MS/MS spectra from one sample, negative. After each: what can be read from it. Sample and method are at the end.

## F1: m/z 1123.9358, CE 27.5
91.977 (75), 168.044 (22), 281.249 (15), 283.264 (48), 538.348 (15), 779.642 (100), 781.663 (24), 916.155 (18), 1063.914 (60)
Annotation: Best ion formula, uncertain: C66H128N2O9P-. Retention time: 21.1 min.
Assigned peaks: 168.044 C4H11NO4P-; 281.249 C18H33O2-; 283.264 C18H35O2-; 1063.914 C64H124N2O7P- loss of C2H4O2
Chance of each structure for C65H127N2O7P [M+HCOO]-: CCCCCCCCC=CCCCCCCCCCCCCCC(=O)NC(COP(=O)([O-])OCC[N+](C)(C)C)C(C=CCCCCCCCCCCCCC)OC(=O)CCCCCCCCCCCCCCCCC 0.10; CCCCCCCCC=CCCCCCCCCCCCCCCCC(=O)NC(COP(=O)([O-])OCC[N+](C)(C)C)C(C=CCCCCCCCCCCC)OC(=O)CCCCCCCCCCCCCCCCC 0.08; something else 0.82

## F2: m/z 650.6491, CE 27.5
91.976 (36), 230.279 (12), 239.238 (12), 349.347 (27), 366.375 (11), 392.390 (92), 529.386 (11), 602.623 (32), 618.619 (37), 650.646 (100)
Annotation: A weak lead: Cer 42:0;O2, C42H85NO3, [M-H]-. This scan alone may not settle the call. Retention time: 18.3 min.
Assigned peaks: 239.238 C16H31O-; 349.347 C24H45O-; 366.375 C24H48NO-; 392.390 C26H50NO-; 602.623 C41H80NO- loss of CH4O2; 618.619 C41H80NO2- loss of CH4O; 650.646 C42H84NO3- (precursor)

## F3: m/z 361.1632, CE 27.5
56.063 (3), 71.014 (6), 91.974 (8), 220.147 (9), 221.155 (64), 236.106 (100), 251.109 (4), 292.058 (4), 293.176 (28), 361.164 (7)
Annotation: [M-H+HCOONa]- of C17H26O4; best candidate, uncertain: CC(C)(C)C1=CC(O)(CCC(=O)O)C=C(C(C)(C)C)C1=O. Another ion of the same compound would help confirm this. Retention time: 20.7 min.
Assigned peaks: 71.014 C3H3O2-; 221.155 C14H21O2- loss of C4H5NaO4; 361.164 C18H26NaO6- (precursor)

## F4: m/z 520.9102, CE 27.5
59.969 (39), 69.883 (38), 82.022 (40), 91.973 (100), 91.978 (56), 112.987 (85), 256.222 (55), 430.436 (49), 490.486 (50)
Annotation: Likely inorganic or metal-containing ion. This scan alone may not settle the call. Retention time: 21.0 min.

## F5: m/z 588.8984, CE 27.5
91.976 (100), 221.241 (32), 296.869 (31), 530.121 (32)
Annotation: Likely inorganic or metal-containing ion. This scan alone may not settle the call. Retention time: 20.3 min.

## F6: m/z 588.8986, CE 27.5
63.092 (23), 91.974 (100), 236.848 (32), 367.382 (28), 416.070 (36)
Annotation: Likely inorganic or metal-containing ion. This scan alone may not settle the call. Retention time: 19.9 min.

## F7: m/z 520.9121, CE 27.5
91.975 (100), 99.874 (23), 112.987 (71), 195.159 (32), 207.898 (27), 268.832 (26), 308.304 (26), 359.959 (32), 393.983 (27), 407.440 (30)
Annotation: Likely inorganic or metal-containing ion. Retention time: 18.5 min.

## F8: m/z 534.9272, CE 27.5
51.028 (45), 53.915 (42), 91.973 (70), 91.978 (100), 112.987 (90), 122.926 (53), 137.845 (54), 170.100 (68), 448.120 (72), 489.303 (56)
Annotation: Likely inorganic or metal-containing ion. Retention time: 19.2 min.

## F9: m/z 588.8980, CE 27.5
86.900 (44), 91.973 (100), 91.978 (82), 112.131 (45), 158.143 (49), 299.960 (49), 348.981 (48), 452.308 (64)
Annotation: Likely inorganic or metal-containing ion. Retention time: 20.6 min.

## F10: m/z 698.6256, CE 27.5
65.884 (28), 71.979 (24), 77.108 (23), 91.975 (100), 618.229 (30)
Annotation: Likely inorganic or metal-containing ion. Retention time: 18.5 min.

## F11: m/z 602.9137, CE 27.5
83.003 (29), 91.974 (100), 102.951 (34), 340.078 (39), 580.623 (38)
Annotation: Likely inorganic or metal-containing ion. Retention time: 20.1 min.

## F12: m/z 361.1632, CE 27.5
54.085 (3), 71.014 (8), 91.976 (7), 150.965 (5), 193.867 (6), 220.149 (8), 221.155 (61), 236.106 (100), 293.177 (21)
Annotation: By mass alone: 71.014 C3H3O2-. Formula candidates: C20H25O6- (score 0.31, explains 82%). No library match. Retention time: 21.0 min.

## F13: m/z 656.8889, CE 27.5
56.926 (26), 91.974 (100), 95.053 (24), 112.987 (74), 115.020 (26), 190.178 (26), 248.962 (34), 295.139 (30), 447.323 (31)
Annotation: Likely inorganic or metal-containing ion. This scan alone may not settle the call. Retention time: 18.6 min.

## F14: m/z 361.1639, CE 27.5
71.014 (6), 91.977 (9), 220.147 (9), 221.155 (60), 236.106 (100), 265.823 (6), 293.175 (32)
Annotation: Formula candidates: C20H25O6- (score 0.64, explains 93%). Top candidate: [M-H]- of C20H26O6. Assuming C20H25O6-: peaks explained: 221.155 C14H21O2-, 71.014 C3H3O2-. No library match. Retention time: 19.3 min.

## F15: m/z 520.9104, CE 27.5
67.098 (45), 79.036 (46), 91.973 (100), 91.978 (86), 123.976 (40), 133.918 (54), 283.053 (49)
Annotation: Likely inorganic or metal-containing ion. Retention time: 20.3 min.

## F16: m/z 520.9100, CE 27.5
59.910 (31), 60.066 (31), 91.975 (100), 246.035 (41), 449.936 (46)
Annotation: Likely inorganic or metal-containing ion. Retention time: 20.0 min.

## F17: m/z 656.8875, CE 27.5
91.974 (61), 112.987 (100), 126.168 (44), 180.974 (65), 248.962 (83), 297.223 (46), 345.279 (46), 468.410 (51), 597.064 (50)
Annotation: Likely inorganic or metal-containing ion. Retention time: 19.3 min.

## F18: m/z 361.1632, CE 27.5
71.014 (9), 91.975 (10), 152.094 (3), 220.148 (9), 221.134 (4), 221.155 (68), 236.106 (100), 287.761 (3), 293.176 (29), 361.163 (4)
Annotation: By mass alone: 71.014 C3H3O2-. Formula candidates: C20H25O6- (score 0.36, explains 77%). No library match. Retention time: 20.0 min.

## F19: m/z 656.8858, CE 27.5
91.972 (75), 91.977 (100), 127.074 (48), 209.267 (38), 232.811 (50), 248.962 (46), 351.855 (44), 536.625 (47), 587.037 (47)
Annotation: Likely inorganic or metal-containing ion. Retention time: 20.2 min.

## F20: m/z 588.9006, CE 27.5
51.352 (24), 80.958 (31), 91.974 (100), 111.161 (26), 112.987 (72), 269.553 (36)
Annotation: Likely inorganic or metal-containing ion. This scan alone may not settle the call. Retention time: 18.5 min.

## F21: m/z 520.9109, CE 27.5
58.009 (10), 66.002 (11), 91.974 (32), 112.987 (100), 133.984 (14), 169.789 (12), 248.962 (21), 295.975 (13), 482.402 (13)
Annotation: Likely inorganic or metal-containing ion. Retention time: 19.6 min.

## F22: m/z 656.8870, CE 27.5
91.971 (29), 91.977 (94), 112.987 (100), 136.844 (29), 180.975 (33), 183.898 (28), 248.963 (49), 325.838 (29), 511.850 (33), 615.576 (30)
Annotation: Likely inorganic or metal-containing ion. Retention time: 19.7 min.

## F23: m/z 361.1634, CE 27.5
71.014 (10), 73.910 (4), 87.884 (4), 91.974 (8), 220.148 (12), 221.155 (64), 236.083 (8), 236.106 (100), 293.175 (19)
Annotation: By mass alone: 71.014 C3H3O2-. Formula candidates: C20H25O6- (score 0.32, explains 83%). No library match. Retention time: 21.4 min.

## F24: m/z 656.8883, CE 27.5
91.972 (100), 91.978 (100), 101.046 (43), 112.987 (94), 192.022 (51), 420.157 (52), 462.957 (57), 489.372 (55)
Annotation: Likely inorganic or metal-containing ion. This scan alone may not settle the call. Retention time: 19.0 min.

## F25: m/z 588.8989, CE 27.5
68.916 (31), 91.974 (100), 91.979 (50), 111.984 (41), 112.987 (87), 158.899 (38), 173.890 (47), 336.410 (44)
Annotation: Likely inorganic or metal-containing ion. Retention time: 21.7 min.

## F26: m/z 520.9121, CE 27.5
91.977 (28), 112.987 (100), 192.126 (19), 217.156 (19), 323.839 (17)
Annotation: Likely inorganic or metal-containing ion. Retention time: 18.9 min.

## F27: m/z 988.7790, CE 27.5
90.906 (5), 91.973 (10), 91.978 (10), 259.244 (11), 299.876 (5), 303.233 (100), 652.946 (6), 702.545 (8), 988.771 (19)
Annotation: Likely formula C59H108NO8P ([M-H]-, ion C59H107NO8P-). Likely class: Glycerophospholipids. Retention time: 18.5 min.
Assigned peaks: 259.244 C19H31-; 303.233 C20H31O2-; 702.545 C39H77NO7P-; 988.771 C59H107NO8P- (precursor)
Chance of each structure for C59H108NO8P [M-H]-: CCCCCC=CCC=CCC=CCC=CCCCC(=O)OC(COC=CCCCCCCCCCCCCCC)COP(=O)(O)OCCNC(=O)CCCCCCCCCCCCCCCCC 0.10; CCC=CCC=CCC=CCC=CCCCCCCC(=O)OC(COC=CCCCCCCCCCCCCCCCCCC)COP(=O)(O)OCCNC(=O)CCCCCCCCCCCCC 0.06; CCCCCC=CCC=CCC=CCC=CCCCC(=O)OC(COC=CCCCCCCCCCCCCCCCC)COP(=O)(O)OCCNC(=O)CCCCCCCCCCCCCCC 0.05; CCC=CCC=CCC=CCC=CCCCCCCC(=O)OC(COC=CCCCCCCCCCCCCCCCCCCCCCCCC)COP(=O)(O)OCCNC(=O)CCCCCCC 0.05; CCC=CCC=CCC=CCC=CCCCCCCC(=O)OC(COC=CCCCCCCCCCCCCCCCCCCCC)COP(=O)(O)OCCNC(=O)CCCCCCCCCCC 0.04; something else 0.70

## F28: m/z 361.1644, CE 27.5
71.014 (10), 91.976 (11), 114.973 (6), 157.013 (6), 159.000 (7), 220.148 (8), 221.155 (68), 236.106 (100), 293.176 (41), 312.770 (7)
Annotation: Formula candidates: C20H25O6- (score 0.86, explains 71%). Top candidate: [M-H]- of C20H26O6. Assuming C20H25O6-: assigned ions: 221.155 C14H21O2-, 157.013 C6H5O5-, 71.014 C3H3O2-. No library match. Retention time: 18.9 min.

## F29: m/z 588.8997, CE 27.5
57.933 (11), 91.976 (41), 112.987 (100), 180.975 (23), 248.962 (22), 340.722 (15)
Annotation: Likely inorganic or metal-containing ion. Retention time: 19.2 min.

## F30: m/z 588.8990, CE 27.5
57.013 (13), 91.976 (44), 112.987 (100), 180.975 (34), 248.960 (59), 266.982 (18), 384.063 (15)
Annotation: Likely inorganic or metal-containing ion. Retention time: 19.6 min.

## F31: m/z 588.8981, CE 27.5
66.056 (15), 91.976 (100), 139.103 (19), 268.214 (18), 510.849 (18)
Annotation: Likely inorganic or metal-containing ion. This scan alone may not settle the call. Retention time: 21.0 min.

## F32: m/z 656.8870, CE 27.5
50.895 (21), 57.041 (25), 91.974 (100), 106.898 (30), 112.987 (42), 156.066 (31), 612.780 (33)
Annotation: Likely inorganic or metal-containing ion. Retention time: 21.8 min.

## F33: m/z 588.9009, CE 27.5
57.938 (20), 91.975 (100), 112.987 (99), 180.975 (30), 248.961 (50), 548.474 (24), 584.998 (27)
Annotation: Likely inorganic or metal-containing ion. Retention time: 18.8 min.

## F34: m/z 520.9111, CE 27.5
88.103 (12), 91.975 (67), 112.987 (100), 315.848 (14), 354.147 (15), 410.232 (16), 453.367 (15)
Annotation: Likely inorganic or metal-containing ion. This scan alone may not settle the call. Retention time: 19.2 min.

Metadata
Species: Mus musculus
Instrument: Thermo Q Exactive Orbitrap
This injection: treatment: vehicle; medium: control diet; material: blood plasma; chromatography: Reversed phase; Thermo Acclaim C30 (150 x 2.1mm,3um); diet: ctrl; sample source: Plasma
Data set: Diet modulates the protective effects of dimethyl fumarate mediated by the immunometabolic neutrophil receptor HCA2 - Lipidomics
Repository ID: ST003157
